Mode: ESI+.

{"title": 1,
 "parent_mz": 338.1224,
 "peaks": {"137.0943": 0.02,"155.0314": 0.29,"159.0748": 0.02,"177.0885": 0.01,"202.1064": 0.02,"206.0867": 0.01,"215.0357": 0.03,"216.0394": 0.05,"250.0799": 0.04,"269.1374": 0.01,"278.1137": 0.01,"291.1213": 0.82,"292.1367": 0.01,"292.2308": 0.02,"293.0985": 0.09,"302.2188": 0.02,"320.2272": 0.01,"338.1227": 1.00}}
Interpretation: Likely formula C14H21NO7 ([M+Na]+, ion C14H21NNaO7+). Observed at 1075 s.

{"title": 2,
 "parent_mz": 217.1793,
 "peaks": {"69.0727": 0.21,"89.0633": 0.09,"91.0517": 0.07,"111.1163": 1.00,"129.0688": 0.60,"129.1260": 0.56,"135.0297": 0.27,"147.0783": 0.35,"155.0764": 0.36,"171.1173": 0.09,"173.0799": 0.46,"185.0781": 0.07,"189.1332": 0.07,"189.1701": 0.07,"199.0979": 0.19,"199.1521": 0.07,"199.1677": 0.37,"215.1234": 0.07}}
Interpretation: Best ion formula, uncertain: C12H25O3+. This ion alone may not settle the call. Observed at 1084 s.

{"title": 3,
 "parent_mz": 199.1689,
 "peaks": {"57.0727": 0.03,"69.0710": [0.27, "C5H9+ loss of C7H14O2"],"71.0501": 0.03,"71.0838": 0.01,"83.0872": [0.04, "C6H11+ loss of C6H12O2"],"105.0667": 0.04,"111.0413": 0.11,"111.0573": 0.14,"111.1183": [1.00, "C8H15+ loss of C4H8O2"],"135.1212": 0.05,"143.0842": 0.05,"158.0324": 0.03,"163.1104": 0.05,"163.1546": 0.07,"171.0778": 0.09,"181.1536": 0.05,"199.1710": [0.66, "C12H23O2+ precursor"]}}
Interpretation: The ion is C12H23O2+. This scan alone may not settle the call. Confidence 0.98. Observed at 1082 s.

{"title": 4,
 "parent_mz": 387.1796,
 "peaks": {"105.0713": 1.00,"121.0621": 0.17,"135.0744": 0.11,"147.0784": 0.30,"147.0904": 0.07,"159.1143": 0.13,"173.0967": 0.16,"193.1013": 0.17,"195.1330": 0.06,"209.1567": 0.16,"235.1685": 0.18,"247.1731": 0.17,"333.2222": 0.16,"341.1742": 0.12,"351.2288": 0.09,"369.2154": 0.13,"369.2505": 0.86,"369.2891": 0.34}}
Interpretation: Best ion formula, uncertain: C22H27O6+. Observed at 1087 s.

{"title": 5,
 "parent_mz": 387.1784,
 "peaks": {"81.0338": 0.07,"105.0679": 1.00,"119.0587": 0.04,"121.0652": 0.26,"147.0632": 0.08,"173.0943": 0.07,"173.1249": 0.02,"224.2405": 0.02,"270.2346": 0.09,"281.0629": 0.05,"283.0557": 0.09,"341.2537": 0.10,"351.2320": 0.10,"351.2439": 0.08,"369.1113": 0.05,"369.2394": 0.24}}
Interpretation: Best ion formula, uncertain: C22H27O6+. This scan alone may not settle the call. Observed at 1071 s.

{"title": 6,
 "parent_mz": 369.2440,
 "peaks": {"132.0605": 0.06,"147.0796": [0.58, "C10H11O+"],"161.0990": 0.05,"163.0700": 0.05,"173.0952": [0.53, "C12H13O+ loss of C12H20O2"],"177.1250": 0.05,"199.1186": 0.10,"209.1501": 0.07,"252.9909": 0.09,"271.2758": 0.04,"311.1839": 0.13,"315.1742": 0.06,"323.1573": 0.08,"333.2144": 0.23,"338.2367": 0.17,"351.2017": 0.11,"351.2360": [0.38, "C24H31O2+ loss of H2O"],"369.2404": [1.00, "C24H33O3+ precursor"]}}
Interpretation: Best ion formula, uncertain: C24H33O3+. Confidence 0.59. Observed at 1089 s.
Possible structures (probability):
- CC1(C)CCC2(CCC3C4CCc5cc(O)ccc5C4CCC32C)OC1=O as [M+H]+: 0.05
- COC1CCC2(O1)C1CC1C1C3C=CC4=CC(=O)CCC4(C)C3CCC12C as [M+H]+: 0.05
- 12alpha-hydroxy-3-oxochola-4,6-dien-24-oate, CC(CCC(=O)O)C1CCC2C3C=CC4=CC(=O)CCC4(C)C3CC(O)C12C as [M+H-H2O]+: 0.03
- something else: 0.87

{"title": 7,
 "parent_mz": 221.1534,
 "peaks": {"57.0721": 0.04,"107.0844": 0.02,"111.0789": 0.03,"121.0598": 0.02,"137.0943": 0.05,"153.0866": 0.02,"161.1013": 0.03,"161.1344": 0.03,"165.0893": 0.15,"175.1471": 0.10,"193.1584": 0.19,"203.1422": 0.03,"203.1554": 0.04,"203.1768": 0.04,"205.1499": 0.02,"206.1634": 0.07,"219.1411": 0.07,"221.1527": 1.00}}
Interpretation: The ion is C14H21O2+. This scan alone may not settle the call. Observed at 1082 s.

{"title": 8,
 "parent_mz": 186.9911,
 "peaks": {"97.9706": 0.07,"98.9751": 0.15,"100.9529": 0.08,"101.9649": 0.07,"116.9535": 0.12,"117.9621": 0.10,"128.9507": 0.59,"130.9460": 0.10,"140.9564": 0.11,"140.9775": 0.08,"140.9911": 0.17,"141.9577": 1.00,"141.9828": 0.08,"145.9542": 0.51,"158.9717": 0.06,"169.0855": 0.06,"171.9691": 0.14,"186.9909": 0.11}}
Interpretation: Reads as inorganic or metal-containing ion. Confidence 0.80. Observed at 1087 s.

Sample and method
Organism: Aspergillus sydowii
Acquired on: TripleTOF 5600
Preparation in this study: Cell-free supernatant lyophilized, extracted with cold acetone, resuspended in water:acetonitrile 95:5. Phenyl-Hexyl nanoLC, TripleTOF 5600+ ESI positive, data-dependent acquisition.
Treatment: 1 M NaCl (optimal)
Strain: EXF-12860
Time: 4 days
Method: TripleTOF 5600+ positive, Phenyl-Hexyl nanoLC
Material: culture supernatant
Dataset: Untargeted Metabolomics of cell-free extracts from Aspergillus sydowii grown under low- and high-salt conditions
